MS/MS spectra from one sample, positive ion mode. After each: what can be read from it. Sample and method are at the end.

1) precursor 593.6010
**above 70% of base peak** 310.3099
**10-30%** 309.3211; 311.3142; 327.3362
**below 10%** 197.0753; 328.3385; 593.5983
[M+H]+ of C38H76N2O2; probably CCCCCCCCCCCCCCCCCC(=O)NCCNC(=O)CCCCCCCCCCCCCCCCC or a near isomer. Likely class: Fatty Acyls. Estimated probability 0.75. RT 11.9 min.
Chance of each structure for C38H76N2O2 [M+H]+: CCCCCCCCCCCCCCCCCC(=O)NCCNC(=O)CCCCCCCCCCCCCCCCC: 0.75 | none of these: 0.25
Fragment ions: 309.3211 C20H41N2+ | 310.3099 C20H40NO+ | 327.3362 C20H43N2O+ | 593.5983 C38H77N2O2+ (precursor)

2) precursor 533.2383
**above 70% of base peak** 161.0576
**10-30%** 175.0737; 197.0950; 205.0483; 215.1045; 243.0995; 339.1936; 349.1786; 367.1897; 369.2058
[M+H]+ of C28H36O10; a weak lead is Nomilinic acid, CC(=O)OC(CC(=O)O)C1(C)C(C(C)(C)O)CC(=O)C2(C)C1CCC1(C)C(c3ccoc3)OC(=O)C3OC312 or something close to it. Estimated probability 0.51. RT 4.3 min.
Chance of each structure for C28H36O10 [M+H]+: Nomilinic acid, CC(=O)OC(CC(=O)O)C1(C)C(C(C)(C)O)CC(=O)C2(C)C1CCC1(C)C(c3ccoc3)OC(=O)C3OC312: 0.47 | CC(=O)OC(C)(C)C1C(=O)CC2(C)C(CCC3(C)C(c4ccoc4)OC(=O)C4OC432)C1(C)C(O)CC(=O)O: 0.06 | CC(=O)OC1CC2C(C)(C)OC(=O)CC(O)C2(C)C2C(O)CC3(C)C(c4ccoc4)OC(=O)C4OC43C12C: 0.05 | none of these: 0.42
Fragment ions: 161.0576 C10H9O2+ | 175.0737 C11H11O2+ | 197.0950 C14H13O+ | 205.0483 C11H9O4+ | 215.1045 C14H15O2+ | 243.0995 C15H15O3+

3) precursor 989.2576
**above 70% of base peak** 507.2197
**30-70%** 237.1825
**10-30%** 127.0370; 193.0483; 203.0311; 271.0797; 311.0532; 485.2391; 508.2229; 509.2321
Tentative composition C45H49O25+. This scan alone may not settle the call. Estimated probability 0.65. RT 4.6 min.
Fragment ions: 127.0370 C6H7O3+ | 193.0483 C10H9O4+ | 203.0311 C11H7O4+ | 237.1825 C15H25O2+ | 271.0797 C12H15O7+ | 311.0532 C17H11O6+ | 485.2391 C35H33O2+

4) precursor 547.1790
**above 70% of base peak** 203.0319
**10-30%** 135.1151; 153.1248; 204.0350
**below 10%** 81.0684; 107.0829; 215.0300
[M+H]+ of C27H30O12; best candidate, uncertain: CC(=CCOc1c2ccoc2cc2oc(=O)ccc12)CCC(OC(=O)CC(O)(CC(=O)O)C(=O)O)C(C)(C)O. Likely class: Coumarins and derivatives. Estimated probability 0.65. RT 5.3 min.
Chance of each structure for C27H30O12 [M+H]+: CC(=CCOc1c2ccoc2cc2oc(=O)ccc12)CCC(OC(=O)CC(O)(CC(=O)O)C(=O)O)C(C)(C)O: 0.65 | none of these: 0.35
Fragment ions: 81.0684 C6H9+ | 107.0829 C8H11+ | 135.1151 C10H15+ | 153.1248 C10H17O+ | 203.0319 C11H7O4+ | 215.0300 C12H7O4+

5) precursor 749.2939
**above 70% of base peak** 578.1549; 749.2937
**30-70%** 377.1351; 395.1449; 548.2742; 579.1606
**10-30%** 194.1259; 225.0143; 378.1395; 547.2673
[M+Na]+ of C42H46O11; a weak lead is CC(=CCOc1c2c(cc3occc13)OC1(C=C2)OC(CCC(C)=CCOc2c3ccoc3cc3oc(=O)ccc23)C(C)(C)O1)CCC(O)C(C)(C)O or something close to it. Likely class: Coumarins and derivatives. Estimated probability 0.51. RT 8.0 min.
Chance of each structure for C42H46O11 [M+Na]+: CC(=CCOc1c2c(cc3occc13)OC1(C=C2)OC(CCC(C)=CCOc2c3ccoc3cc3oc(=O)ccc23)C(C)(C)O1)CCC(O)C(C)(C)O: 0.37 | Paradisin A, CC(=CCOc1c2ccoc2cc2oc(=O)ccc12)CCC(OC(C)(C)C(O)CCC(C)=CCOc1c2ccoc2cc2oc(=O)ccc12)C(C)(C)O: 0.19 | CC(=CCOc1c2c(cc3ccoc13)OC1(C=C2)OC(CCC(C)=CCOc2c3ccoc3cc3oc(=O)ccc23)C(C)(C)O1)CCC(O)C(C)(C)O: 0.04 | none of these: 0.40
Fragment ions: 547.2673 C33H39O7+ | 749.2937 C42H46NaO11+ (precursor)

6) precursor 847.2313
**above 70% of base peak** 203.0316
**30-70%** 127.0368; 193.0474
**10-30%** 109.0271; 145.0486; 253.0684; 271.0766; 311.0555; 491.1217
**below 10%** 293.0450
C39H43O21+; most likely C39H42O21 as [M+H]+. No structure assigned. This scan alone may not settle the call. Estimated probability 0.79. RT 4.2 min.
Chance of each structure for C39H42O21 [M+H]+: Spinacetin 3-(2''-feruloylgentiobioside), COc1cc(C=CC(=O)OC2C(OCC3OC(Oc4c(-c5ccc(O)c(OC)c5)oc5cc(O)c(OC)c(O)c5c4=O)C(O)C(O)C3O)OC(CO)C(O)C2O)ccc1O: 0.15 | none of these: 0.85
Fragment ions: 109.0271 C6H5O2+ | 127.0368 C6H7O3+ | 145.0486 C6H9O4+ | 193.0474 C10H9O4+ | 203.0316 C11H7O4+ | 253.0684 C12H13O6+ | 271.0766 C12H15O7+ | 293.0450 C10H13O10+ | 311.0555 C10H15O11+ | 491.1217 C16H27O17+

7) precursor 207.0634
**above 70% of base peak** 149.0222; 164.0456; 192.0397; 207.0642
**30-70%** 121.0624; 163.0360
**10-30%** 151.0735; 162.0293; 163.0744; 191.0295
[M+H]+ of C11H10O4; best candidate, uncertain: Citropten, COc1cc(OC)c2ccc(=O)oc2c1. Estimated probability 0.56. RT 5.1 min.
Chance of each structure for C11H10O4 [M+H]+: Citropten, COc1cc(OC)c2ccc(=O)oc2c1: 0.56 | none of these: 0.44
Fragment ions: 121.0624 C8H9O+ (C3H2O3 lost) | 149.0222 C8H5O3+ (C3H6O lost) | 151.0735 C9H11O2+ (C2O2 lost) | 163.0360 C9H7O3+ (C2H4O lost) | 163.0744 C10H11O2+ (CO2 lost) | 191.0295 C10H7O4+ (CH4 lost) | 207.0642 C11H11O4+ (precursor)

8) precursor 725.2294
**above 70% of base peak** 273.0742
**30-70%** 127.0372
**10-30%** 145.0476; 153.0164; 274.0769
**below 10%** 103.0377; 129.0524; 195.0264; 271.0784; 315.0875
[M+H]+ of C33H40O18; a weak lead is Melitidin, CC1OC(OC2C(Oc3cc(O)c4c(c3)OC(c3ccc(O)cc3)CC4=O)OC(COC(=O)CC(C)(O)CC(=O)O)C(O)C2O)C(O)C(O)C1O or something close to it. Estimated probability 0.52. RT 4.3 min.
Chance of each structure for C33H40O18 [M+H]+: Melitidin, CC1OC(OC2C(Oc3cc(O)c4c(c3)OC(c3ccc(O)cc3)CC4=O)OC(COC(=O)CC(C)(O)CC(=O)O)C(O)C2O)C(O)C(O)C1O: 0.52 | CC1OC(OC2C(O)C(Oc3cc(O)c4c(c3)OC(c3ccc(O)cc3)CC4=O)OC(CO)C2OC(=O)CC(C)(O)CC(=O)O)C(O)C(O)C1O: 0.05 | none of these: 0.43
Fragment ions: 103.0377 C4H7O3+ | 127.0372 C6H7O3+ | 129.0524 C6H9O3+ | 145.0476 C6H9O4+ | 153.0164 C7H5O4+ | 195.0264 C9H7O5+ | 271.0784 C12H15O7+ | 273.0742 C15H13O5+ | 315.0875 C10H19O11+

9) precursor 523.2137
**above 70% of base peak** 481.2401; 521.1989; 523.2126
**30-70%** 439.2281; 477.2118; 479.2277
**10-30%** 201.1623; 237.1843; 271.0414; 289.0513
Composition C24H36NaO11+; not identified further. This scan alone may not settle the call. RT 4.1 min.

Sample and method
Source given for the study: food metagenome
MS platform: maXis
Material: food and beverage
Extract: ethanol
Method: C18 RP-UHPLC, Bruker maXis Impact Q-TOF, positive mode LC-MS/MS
Data set: Global Foodomics dataset 3500
Tags: food
